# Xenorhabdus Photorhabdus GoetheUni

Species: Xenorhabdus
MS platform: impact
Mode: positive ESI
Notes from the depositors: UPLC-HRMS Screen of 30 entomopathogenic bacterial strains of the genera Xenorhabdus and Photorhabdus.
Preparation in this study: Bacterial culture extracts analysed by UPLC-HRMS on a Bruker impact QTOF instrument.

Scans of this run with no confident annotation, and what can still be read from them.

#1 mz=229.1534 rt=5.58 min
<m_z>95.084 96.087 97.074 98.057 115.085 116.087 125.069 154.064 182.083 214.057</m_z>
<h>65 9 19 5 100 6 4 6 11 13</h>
<ion>"C7H11+ (C4H10N2O3 lost)" "" "C5H9N2+ (C6H12O3 lost)" "" "C5H11N2O+ (C6H10O2 lost)" "" "C6H9N2O+ (C5H12O2 lost)" "" "" ""</ion>
ID: Best ion formula, uncertain: C11H21N2O3+. Confidence 0.53.

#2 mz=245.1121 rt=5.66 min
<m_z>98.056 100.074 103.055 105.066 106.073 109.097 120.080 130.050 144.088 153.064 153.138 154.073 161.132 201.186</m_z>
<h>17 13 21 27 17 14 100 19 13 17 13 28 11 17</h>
<ion>"" "C5H10NO+ (C5H7NO4 lost)" "C8H7+ (C2H10N2O5 lost)" "C3H9N2O2+ (C7H8O3 lost)" "" "" "C8H10N+ (C2H7NO5 lost)" "C5H8NO3+ (C5H9NO2 lost)" "" "C7H9N2O2+ (C3H8O3 lost)" "" "" "" ""</ion>
ID: Best ion formula, uncertain: C10H17N2O5+. The call may need more than this one scan. Confidence 0.59.

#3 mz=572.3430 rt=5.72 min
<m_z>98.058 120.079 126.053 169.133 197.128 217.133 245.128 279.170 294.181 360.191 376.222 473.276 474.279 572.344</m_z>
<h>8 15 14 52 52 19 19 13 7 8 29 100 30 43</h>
<ion>"C5H8NO+" "C8H10N+" "C6H8NO2+" "C9H17N2O+" "C10H17N2O2+" "C13H17N2O+" "" "" "" "C19H26N3O4+" "" "C25H37N4O5+ (C5H9NO lost)" "" "C30H46N5O6+ (precursor)"</ion>
ID: [M+H]+ of C30H45N5O6; a weak lead is CC(C)CC(NC(=O)C(Cc1ccccc1)NC(=O)C1CCCN1C(=O)C1CCCN1C(=O)C(N)C(C)C)C(=O)O or something close to it. Likely class: Polypeptides. Confidence 0.58.
Chance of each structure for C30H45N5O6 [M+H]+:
  CC(C)CC(NC(=O)C(Cc1ccccc1)NC(=O)C1CCCN1C(=O)C1CCCN1C(=O)C(N)C(C)C)C(=O)O (58%)
  something else (42%)

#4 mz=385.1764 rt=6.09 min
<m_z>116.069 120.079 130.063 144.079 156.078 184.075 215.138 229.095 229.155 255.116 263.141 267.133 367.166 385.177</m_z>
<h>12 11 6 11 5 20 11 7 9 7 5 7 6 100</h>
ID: Precursor loses H2O to 367.166. Small ions: 116.069 C5H10NO2+. Tentative formulas, best first: C21H25N2O5+ 0.27; C18H29N2O5S+ 0.17.

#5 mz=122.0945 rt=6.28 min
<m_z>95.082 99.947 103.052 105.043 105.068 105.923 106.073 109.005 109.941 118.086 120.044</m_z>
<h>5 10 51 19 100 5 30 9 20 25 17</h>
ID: Best ion formula, uncertain: C8H12N+. A better scan would help confirm this. Much of the strong signal is not assigned to this ion.

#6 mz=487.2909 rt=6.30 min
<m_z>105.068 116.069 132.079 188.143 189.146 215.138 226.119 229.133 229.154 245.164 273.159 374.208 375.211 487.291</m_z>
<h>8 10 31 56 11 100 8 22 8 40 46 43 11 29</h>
<ion>"C8H9+" "C5H10NO2+" "C9H10N+" "C13H18N+" "" "C10H19N2O3+" "" "C14H17N2O+" "" "C15H21N2O+" "C16H21N2O2+" "" "" "C26H39N4O5+ (precursor)"</ion>
ID: Ion C26H39N4O5+, likely [M+H]+ of C26H38N4O5; structure open. Confidence 0.76.

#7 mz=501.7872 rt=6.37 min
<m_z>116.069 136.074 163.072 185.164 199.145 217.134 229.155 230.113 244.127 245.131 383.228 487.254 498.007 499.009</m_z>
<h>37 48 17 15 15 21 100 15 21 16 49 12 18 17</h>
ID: Small ions: 116.069 C5H10NO2+.

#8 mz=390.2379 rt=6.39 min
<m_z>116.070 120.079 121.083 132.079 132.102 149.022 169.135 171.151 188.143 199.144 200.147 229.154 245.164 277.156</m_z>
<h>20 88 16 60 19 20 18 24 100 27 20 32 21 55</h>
<ion>"C5H10NO2+" "C8H10N+" "" "C9H10N+" "C6H14NO2+" "C8H5O3+" "" "" "C13H18N+" "" "" "" "C15H21N2O+ (C6H11NO3 lost)" "C20H21O+ (CH11N3O3 lost)"</ion>
ID: Best ion formula, uncertain: C21H32N3O4+. A better scan would help confirm this. Confidence 0.76.

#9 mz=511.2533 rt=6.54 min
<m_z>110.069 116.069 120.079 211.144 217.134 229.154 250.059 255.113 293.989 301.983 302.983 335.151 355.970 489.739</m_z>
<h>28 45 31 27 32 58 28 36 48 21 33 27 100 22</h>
<ion>"C5H8N3+" "C5H10NO2+" "C8H10N+" "" "C13H17N2O+" "C11H21N2O3+" "C14H8N3O2+" "" "" "" "" "" "" ""</ion>
ID: Ion C27H35N4O6+, likely [M+H]+ of C27H34N4O6; structure open. A better scan would help confirm this. Confidence 0.86.

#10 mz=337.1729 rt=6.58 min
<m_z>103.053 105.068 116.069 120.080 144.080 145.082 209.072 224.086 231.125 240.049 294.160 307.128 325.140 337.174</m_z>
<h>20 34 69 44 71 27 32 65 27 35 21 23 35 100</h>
<ion>"C8H7+" "" "C5H10NO2+" "C8H10N+" "C10H10N+ (C5H16NNaO5 lost)" "" "" "C9H15NNaO4+ (C6H11NO lost)" "" "" "" "" "" ""</ion>
ID: Ion C15H26N2NaO5+, likely [M+Na]+ of C15H26N2O5; structure open. Likely class: Carboxylic acids and derivatives. Another ion of the same compound would help confirm this. Confidence 0.80.

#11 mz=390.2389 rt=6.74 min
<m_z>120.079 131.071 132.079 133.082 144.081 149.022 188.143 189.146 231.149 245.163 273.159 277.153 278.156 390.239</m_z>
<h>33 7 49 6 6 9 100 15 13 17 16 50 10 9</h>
<ion>"C8H10N+" "" "C9H10N+" "" "" "C8H5O3+" "C13H18N+" "" "C14H19N2O+ (C7H13NO3 lost)" "C15H21N2O+ (C6H11NO3 lost)" "C16H21N2O2+ (C5H11NO2 lost)" "" "" "C21H32N3O4+ (precursor)"</ion>
ID: Best ion formula, uncertain: C21H32N3O4+. Confidence 0.78.

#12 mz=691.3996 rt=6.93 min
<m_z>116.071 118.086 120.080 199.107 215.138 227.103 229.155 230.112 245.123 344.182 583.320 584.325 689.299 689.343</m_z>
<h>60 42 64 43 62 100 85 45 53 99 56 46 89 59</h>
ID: Small ions: 120.080 C8H10N+, 118.086 C5H12NO2+, 116.071 C5H10NO2+. Commonly read as 120.080 (phenylalanine immonium), though other structures fit.

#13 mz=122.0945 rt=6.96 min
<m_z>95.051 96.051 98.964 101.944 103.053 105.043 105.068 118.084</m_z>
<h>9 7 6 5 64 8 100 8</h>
<ion>"" "" "" "" "" "" "C8H9+ (NH3 lost)" ""</ion>
ID: Best ion formula, uncertain: C8H12N+. A better scan would help confirm this. Confidence 0.90.

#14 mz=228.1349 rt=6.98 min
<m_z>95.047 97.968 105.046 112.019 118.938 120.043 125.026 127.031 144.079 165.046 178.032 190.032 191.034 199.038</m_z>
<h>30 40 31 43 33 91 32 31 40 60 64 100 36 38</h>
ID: Ion formula C13H19NNaO+; adduct and structure open. Another ion of the same compound would help confirm this. Much of the strong signal is not assigned to this ion.

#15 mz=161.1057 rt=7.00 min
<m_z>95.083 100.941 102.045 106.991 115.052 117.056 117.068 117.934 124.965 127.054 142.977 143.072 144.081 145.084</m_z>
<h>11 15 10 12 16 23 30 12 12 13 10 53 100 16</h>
<ion>"" "" "" "" "C9H7+ (CH6N2 lost)" "" "C9H9+ (CH4N2 lost)" "" "" "" "" "" "C10H10N+ (NH3 lost)" ""</ion>
ID: Ion formula C10H13N2+; adduct and structure open. A better scan would help confirm this. Confidence 0.93.

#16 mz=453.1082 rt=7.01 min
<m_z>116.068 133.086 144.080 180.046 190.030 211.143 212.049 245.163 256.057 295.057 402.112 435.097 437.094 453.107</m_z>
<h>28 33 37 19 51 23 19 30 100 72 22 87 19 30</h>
<ion>"" "" "C10H10N+" "C9H10NOS+" "C10H8NOS+" "C11H19N2O2+" "" "" "" "" "" "C19H23N4O2S3+ (H2O lost)" "" "C19H25N4O3S3+ (precursor)"</ion>
ID: [M+H]+ of C19H24N4O3S3; a weak lead is Photoxenobactin D, CC1(C(N)=O)CSC(CC(O)C2CSC(C3CSC(c4ccccc4O)=N3)N2)=N1 or something close to it. Confidence 0.64.
Chance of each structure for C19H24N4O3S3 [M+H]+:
  Photoxenobactin D, CC1(C(N)=O)CSC(CC(O)C2CSC(C3CSC(c4ccccc4O)=N3)N2)=N1 (45%)
  something else (55%)

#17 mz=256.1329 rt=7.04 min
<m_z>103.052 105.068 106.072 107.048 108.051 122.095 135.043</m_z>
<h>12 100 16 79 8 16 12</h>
<ion>"C8H7+ (C8H11NO2 lost)" "C8H9+ (C8H9NO2 lost)" "" "C7H7O+ (C9H11NO lost)" "" "C8H12N+ (C8H6O2 lost)" "C8H7O2+ (C8H11N lost)"</ion>
ID: [M+H]+ of C16H17NO2; best candidate, uncertain: 2-(2-hydroxyphenyl)-N-(2-phenylethyl)acetamide, O=C(Cc1ccccc1O)NCCc1ccccc1. Confidence 0.65.
Chance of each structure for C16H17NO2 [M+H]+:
  2-(2-hydroxyphenyl)-N-(2-phenylethyl)acetamide, O=C(Cc1ccccc1O)NCCc1ccccc1 (65%)
  something else (35%)

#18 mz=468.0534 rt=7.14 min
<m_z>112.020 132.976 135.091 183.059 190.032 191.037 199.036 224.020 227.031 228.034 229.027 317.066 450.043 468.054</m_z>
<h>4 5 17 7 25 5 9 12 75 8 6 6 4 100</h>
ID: Tentative formulas, best first: C14H18N3O13S+ 0.18.

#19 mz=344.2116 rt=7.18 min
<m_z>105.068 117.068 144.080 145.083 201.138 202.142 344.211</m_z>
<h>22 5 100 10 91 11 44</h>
<ion>"C8H9+" "C9H9+" "C10H10N+" "" "C13H17N2+ (C10H9N lost)" "" "C23H26N3+ (precursor)"</ion>
ID: [M]+ of C23H26N3; best candidate, uncertain: Cc1c(C)[n+](CCc2c[nH]c3ccccc23)cn1CCc1ccccc1. Likely class: Indoles and derivatives. Confidence 0.56.
Chance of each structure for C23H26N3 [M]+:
  Cc1c(C)[n+](CCc2c[nH]c3ccccc23)cn1CCc1ccccc1 (56%)
  something else (44%)

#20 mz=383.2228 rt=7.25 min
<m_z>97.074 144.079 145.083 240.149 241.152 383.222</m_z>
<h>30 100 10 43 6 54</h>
<ion>"C5H9N2+" "C10H10N+" "" "C15H18N3+ (C10H9N lost)" "" "C25H27N4+ (precursor)"</ion>
ID: Best ion formula, uncertain: C25H27N4+. Confidence 0.81.
Chance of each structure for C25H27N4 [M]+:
  Cc1c(C)[n+](CCc2c[nH]c3ccccc23)cn1CCc1c[nH]c2ccccc12 (30%)
  something else (70%)

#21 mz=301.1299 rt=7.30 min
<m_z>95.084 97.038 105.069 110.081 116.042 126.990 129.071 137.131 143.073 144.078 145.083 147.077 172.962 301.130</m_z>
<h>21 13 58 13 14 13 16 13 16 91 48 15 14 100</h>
<ion>"" "C4H5N2O+" "C8H9+ (C10H9N2NaO lost)" "" "" "" "" "" "" "" "" "" "" "C18H18N2NaO+ (precursor)"</ion>
ID: Ion C18H18N2NaO+, likely [M+Na]+ of C18H18N2O; structure open. Another ion of the same compound would help confirm this. Confidence 0.82.

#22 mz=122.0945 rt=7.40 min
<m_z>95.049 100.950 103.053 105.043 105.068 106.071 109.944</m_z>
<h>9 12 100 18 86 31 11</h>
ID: Best ion formula, uncertain: C8H12N+. A better scan would help confirm this. Much of the strong signal is not assigned to this ion.

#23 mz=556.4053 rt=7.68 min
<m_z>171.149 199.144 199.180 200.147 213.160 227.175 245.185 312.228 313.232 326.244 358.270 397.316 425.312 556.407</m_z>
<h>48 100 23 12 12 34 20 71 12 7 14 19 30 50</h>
<ion>"C9H19N2O+" "C10H19N2O2+" "C11H23N2O+" "" "" "" "" "C16H30N3O3+" "" "C17H32N3O3+" "C18H36N3O4+ (C10H18N2O2 lost)" "" "" "C28H54N5O6+ (precursor)"</ion>
ID: [M+H]+ of C28H53N5O6; a weak lead is CCC(C)C(NC(=O)C(CC(C)C)NC(=O)C(NC(=O)C(N)C(C)C)C(C)C)C(=O)NC(CC(C)C)C(=O)O or something close to it. Likely class: Carboxylic acids and derivatives. Confidence 0.51.

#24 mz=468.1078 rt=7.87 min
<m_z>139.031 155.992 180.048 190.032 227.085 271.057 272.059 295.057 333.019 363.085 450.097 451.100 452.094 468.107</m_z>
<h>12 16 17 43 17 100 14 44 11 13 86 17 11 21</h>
<ion>"C6H7N2S+" "C6H6NS2+" "" "" "" "" "" "" "" "" "C20H24N3O3S3+ (H2O lost)" "" "" "C20H26N3O4S3+ (precursor)"</ion>
ID: Best ion formula, uncertain: C20H26N3O4S3+. Confidence 0.68.
Chance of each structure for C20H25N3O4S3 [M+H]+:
  COC(=O)C1(C)CSC(CC(O)C2CSC(C3CSC(c4ccccc4O)=N3)N2)=N1 (in silico) (11%)
  something else (89%)

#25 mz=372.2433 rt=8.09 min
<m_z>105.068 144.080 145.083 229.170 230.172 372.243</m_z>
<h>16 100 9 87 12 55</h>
<ion>"C8H9+" "C10H10N+" "" "C15H21N2+ (C10H9N lost)" "" "C25H30N3+ (precursor)"</ion>
ID: Best ion formula, uncertain: C25H30N3+. Confidence 0.80.

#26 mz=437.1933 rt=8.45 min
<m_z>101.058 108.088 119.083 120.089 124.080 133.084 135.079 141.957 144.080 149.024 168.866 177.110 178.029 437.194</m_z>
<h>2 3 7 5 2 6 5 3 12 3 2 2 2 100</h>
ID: Best ion formula, uncertain: C24H30NaO6+. Another ion of the same compound would help confirm this.

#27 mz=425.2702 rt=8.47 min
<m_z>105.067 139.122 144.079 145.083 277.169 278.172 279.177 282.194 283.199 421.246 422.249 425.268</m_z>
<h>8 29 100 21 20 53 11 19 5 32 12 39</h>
<ion>"C8H9+" "C8H15N2+" "C10H10N+" "" "C19H21N2+ (C9H12N2 lost)" "" "" "C18H24N3+ (C10H9N lost)" "" "" "" "C28H33N4+ (precursor)"</ion>
ID: Ion formula C28H33N4+; adduct and structure open. Confidence 0.90.
Chance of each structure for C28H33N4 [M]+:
  CCCc1n(CCc2c[nH]c3ccccc23)c(C)c(C)[n+]1CCc1c[nH]c2ccccc12 (20%)
  something else (80%)

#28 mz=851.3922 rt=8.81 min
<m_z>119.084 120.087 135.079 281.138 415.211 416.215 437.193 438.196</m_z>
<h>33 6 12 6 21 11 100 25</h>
<ion>"C9H11+" "" "C9H11O+" "C15H21O5+" "" "" "" ""</ion>
ID: Best ion formula, uncertain: C48H60NaO12+. Confidence 0.79.

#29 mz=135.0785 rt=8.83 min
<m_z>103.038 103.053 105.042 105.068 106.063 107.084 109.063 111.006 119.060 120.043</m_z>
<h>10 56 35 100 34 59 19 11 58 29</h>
<ion>"" "C8H7+ (CH4O lost)" "" "C8H9+ (CH2O lost)" "" "C8H11+ (CO lost)" "C7H9O+ (C2H2 lost)" "" "" ""</ion>
ID: Best ion formula, uncertain: C9H11O+. A better scan would help confirm this. Confidence 0.76.
